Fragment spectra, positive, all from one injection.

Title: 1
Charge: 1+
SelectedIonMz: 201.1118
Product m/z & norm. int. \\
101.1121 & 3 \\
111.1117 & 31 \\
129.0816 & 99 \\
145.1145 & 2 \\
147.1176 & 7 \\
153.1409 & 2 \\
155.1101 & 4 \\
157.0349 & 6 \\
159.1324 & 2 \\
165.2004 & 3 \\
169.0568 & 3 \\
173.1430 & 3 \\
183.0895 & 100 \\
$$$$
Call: Tentative composition C10H17O4+. A better scan would help confirm this. Much of the strong signal is not assigned to this ion. It comes off at 6.1 min.

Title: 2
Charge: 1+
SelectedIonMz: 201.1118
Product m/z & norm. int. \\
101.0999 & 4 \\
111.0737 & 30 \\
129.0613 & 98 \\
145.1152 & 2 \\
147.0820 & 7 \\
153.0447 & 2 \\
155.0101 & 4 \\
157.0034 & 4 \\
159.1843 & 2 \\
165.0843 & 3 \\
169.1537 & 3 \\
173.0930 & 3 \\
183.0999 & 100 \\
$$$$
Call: Tentative composition C10H17O4+. A better scan would help confirm this. Much of the strong signal is not assigned to this ion. It comes off at 6.1 min.

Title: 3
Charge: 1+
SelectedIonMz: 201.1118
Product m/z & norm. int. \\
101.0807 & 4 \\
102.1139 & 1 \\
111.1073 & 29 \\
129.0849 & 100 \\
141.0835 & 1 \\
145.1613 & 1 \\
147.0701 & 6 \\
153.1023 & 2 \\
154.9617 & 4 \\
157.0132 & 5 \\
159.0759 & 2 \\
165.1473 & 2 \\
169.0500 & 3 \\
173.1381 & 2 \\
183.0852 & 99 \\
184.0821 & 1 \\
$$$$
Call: Tentative composition C10H17O4+. A better scan would help confirm this. Much of the strong signal is not assigned to this ion. It comes off at 6.2 min.

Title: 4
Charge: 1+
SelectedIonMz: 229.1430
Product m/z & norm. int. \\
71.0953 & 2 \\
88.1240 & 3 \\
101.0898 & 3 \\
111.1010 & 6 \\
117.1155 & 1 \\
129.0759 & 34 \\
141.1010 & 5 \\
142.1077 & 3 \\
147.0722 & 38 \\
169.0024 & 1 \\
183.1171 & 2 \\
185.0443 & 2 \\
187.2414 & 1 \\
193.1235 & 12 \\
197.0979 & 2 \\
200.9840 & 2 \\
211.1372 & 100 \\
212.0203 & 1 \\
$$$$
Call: Tentative composition C12H21O4+. A better scan would help confirm this. Much of the strong signal is not assigned to this ion. It comes off at 6.1 min.

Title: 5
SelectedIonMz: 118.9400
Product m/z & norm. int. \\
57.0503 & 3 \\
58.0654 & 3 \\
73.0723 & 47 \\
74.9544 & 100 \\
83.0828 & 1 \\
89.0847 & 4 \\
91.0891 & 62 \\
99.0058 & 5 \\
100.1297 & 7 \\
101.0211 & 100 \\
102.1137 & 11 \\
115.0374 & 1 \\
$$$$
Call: Reads as inorganic or metal-containing ion. A better scan would help confirm this. It comes off at 6.1 min.

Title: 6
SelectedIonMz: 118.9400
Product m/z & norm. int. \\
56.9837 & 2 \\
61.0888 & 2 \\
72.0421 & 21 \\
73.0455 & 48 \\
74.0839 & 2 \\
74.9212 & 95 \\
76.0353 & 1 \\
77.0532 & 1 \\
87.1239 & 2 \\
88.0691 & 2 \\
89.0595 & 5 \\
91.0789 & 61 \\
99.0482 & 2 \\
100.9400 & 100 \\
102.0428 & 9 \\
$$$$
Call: Reads as inorganic or metal-containing ion. A better scan would help confirm this. It comes off at 6.1 min.

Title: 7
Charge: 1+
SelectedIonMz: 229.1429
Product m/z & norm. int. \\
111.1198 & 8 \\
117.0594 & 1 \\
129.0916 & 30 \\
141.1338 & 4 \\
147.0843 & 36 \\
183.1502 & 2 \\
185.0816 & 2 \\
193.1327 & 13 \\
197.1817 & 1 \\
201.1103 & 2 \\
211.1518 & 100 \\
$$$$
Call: Tentative composition C12H21O4+. A better scan would help confirm this. Much of the strong signal is not assigned to this ion. It comes off at 6.2 min.

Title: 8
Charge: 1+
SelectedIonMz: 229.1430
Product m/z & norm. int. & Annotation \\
71.0813 & 1 &  \\
83.1011 & 4 &  \\
88.1146 & 3 &  \\
101.0900 & 3 &  \\
111.0611 & 6 &  \\
129.0605 & 32 &  \\
141.1082 & 4 &  \\
142.0938 & 3 &  \\
147.0697 & 39 &  \\
169.0661 & 1 &  \\
183.0547 & 2 &  \\
185.0470 & 2 &  \\
187.0721 & 1 &  \\
193.1037 & 13 &  \\
196.9840 & 1 &  \\
201.1118 & 2 &  \\
211.1315 & 100 & C12H19O3+ loss of H2O \\
$$$$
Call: C12H21O4+; most likely C12H20O4 as [M+H]+. No structure assigned. It comes off at 6.1 min.

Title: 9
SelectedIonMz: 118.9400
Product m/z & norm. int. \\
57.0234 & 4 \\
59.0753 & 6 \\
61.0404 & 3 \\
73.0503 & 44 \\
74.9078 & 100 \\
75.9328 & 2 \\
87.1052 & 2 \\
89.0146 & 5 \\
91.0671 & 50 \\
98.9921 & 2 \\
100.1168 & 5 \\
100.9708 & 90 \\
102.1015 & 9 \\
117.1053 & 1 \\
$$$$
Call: Reads as inorganic or metal-containing ion. A better scan would help confirm this. It comes off at 6.1 min.

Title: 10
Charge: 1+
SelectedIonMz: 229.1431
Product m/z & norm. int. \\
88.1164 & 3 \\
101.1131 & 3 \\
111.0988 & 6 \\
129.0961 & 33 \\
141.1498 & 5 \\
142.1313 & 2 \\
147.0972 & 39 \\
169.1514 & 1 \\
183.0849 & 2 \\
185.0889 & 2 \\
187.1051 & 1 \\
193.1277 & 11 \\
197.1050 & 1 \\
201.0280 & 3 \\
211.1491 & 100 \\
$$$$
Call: Tentative composition C12H21O4+. A better scan would help confirm this. Much of the strong signal is not assigned to this ion. It comes off at 6.1 min.

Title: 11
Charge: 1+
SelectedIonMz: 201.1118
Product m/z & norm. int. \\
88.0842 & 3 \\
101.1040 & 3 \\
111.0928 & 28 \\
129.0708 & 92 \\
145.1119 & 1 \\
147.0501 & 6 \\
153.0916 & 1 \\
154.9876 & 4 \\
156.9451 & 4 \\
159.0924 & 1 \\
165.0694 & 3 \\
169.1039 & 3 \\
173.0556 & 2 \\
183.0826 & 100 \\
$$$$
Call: Tentative composition C10H17O4+. A better scan would help confirm this. Much of the strong signal is not assigned to this ion. It comes off at 6.0 min.

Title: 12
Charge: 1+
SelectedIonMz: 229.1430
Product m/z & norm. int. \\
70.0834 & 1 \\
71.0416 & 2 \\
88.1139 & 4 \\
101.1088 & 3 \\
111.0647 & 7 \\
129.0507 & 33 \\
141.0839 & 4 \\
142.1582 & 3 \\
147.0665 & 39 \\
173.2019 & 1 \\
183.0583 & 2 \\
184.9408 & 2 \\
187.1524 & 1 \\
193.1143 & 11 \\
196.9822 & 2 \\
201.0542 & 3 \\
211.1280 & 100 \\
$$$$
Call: Tentative composition C12H21O4+. A better scan would help confirm this. Much of the strong signal is not assigned to this ion. It comes off at 6.1 min.

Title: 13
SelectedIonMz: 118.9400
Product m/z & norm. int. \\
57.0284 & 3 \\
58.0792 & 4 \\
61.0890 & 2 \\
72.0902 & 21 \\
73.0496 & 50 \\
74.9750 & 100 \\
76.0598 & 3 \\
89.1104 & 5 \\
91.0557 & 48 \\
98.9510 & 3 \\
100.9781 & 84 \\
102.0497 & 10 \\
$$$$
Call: Reads as inorganic or metal-containing ion. A better scan would help confirm this. It comes off at 6.1 min.

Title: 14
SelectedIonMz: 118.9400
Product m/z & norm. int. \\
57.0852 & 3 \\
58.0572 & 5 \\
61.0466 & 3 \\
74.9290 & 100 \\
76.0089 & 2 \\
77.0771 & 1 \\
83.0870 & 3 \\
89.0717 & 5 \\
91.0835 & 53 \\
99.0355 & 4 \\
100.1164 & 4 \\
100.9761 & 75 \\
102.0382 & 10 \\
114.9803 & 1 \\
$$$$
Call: Reads as inorganic or metal-containing ion. A better scan would help confirm this. It comes off at 6.2 min.

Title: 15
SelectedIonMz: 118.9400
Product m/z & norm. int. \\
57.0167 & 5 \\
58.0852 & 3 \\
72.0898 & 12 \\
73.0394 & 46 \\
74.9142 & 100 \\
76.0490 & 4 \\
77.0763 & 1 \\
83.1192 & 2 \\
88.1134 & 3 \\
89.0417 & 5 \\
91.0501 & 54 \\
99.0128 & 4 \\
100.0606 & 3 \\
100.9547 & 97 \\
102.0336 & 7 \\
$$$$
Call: Reads as inorganic or metal-containing ion. A better scan would help confirm this. It comes off at 6.2 min.

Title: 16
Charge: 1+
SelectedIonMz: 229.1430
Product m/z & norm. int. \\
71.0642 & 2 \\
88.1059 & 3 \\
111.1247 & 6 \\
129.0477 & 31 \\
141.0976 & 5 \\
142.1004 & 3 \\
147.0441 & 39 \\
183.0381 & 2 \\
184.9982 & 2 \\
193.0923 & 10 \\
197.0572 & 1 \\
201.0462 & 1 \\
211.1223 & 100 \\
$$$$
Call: Tentative composition C12H21O4+. A better scan would help confirm this. Much of the strong signal is not assigned to this ion. It comes off at 6.0 min.

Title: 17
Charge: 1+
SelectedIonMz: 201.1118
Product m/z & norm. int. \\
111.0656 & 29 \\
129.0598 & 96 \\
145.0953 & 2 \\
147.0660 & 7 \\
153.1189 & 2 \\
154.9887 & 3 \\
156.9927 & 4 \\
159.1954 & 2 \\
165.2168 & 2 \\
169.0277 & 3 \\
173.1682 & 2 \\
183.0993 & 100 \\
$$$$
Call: Tentative composition C10H17O4+. A better scan would help confirm this. It comes off at 6.1 min.

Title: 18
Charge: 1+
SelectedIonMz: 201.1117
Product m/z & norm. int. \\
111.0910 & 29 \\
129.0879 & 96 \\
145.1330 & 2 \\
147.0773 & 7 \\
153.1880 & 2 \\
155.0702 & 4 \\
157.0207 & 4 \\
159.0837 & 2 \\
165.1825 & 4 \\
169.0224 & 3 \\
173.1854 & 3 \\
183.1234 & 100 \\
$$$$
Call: Tentative composition C10H17O4+. A better scan would help confirm this. Much of the strong signal is not assigned to this ion. It comes off at 6.1 min.

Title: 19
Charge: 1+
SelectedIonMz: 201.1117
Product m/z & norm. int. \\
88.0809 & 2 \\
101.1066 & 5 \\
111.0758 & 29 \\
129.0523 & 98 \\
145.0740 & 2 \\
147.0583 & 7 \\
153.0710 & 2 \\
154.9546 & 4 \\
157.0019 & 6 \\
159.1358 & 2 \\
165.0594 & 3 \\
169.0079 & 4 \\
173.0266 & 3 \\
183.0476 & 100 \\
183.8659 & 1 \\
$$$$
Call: Tentative composition C10H17O4+. A better scan would help confirm this. Much of the strong signal is not assigned to this ion. It comes off at 6.1 min.

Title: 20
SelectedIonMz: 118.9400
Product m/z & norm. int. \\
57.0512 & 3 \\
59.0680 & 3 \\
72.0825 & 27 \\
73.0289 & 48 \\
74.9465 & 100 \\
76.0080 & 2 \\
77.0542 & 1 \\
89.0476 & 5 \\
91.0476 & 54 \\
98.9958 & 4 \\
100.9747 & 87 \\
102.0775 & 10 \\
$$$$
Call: Reads as inorganic or metal-containing ion. A better scan would help confirm this. It comes off at 6.1 min.

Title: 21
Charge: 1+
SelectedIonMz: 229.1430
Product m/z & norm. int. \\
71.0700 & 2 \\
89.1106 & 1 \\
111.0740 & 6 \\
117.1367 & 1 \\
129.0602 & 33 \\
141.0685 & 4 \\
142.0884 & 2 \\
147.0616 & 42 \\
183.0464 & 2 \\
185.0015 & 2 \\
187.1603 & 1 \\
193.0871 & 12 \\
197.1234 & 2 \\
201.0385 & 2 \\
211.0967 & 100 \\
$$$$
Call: Composition C12H21O4+; not identified further. A better scan would help confirm this. Much of the strong signal is not assigned to this ion. It comes off at 6.1 min.

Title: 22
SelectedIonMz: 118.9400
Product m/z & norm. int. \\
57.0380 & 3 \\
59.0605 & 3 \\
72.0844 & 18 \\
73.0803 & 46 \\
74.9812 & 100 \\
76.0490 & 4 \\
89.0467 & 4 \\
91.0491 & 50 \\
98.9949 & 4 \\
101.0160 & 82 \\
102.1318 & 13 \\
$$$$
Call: Reads as inorganic or metal-containing ion. A better scan would help confirm this. It comes off at 6.0 min.

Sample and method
Organism: Homo sapiens
Instrument: LTQ Orbitrap Velos (Thermo Scientific)
Sample metadata: material: maternal plasma
Title: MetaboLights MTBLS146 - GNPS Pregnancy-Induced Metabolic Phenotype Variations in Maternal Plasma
